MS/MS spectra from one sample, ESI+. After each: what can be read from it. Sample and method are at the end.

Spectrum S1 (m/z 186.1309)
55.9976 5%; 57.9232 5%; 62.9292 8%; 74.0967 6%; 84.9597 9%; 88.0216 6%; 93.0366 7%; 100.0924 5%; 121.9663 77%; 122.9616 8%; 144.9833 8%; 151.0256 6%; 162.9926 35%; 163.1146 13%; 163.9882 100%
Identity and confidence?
Best ion formula, uncertain: C10H20NS+. This scan alone may not settle the call. Some main peaks are unassigned, so the spectrum may be mixed. It comes off at 3.9 min.

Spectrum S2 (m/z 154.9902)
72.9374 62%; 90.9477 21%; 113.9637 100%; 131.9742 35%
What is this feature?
Reads as inorganic or metal-containing ion. It comes off at 4.0 min.

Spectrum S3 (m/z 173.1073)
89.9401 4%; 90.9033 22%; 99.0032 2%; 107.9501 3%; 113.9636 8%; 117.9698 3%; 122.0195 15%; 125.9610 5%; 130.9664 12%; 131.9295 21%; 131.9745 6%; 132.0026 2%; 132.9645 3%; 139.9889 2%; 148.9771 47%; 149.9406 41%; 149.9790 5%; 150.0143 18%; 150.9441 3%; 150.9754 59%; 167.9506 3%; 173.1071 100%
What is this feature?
Reads as inorganic or metal-containing ion. It comes off at 4.0 min.

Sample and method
Instrument: Q Exactive
Sample: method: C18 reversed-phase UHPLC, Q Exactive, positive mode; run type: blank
Project: SEED - Rat Cecum
Keywords: SEED, CMI, rat, cecum
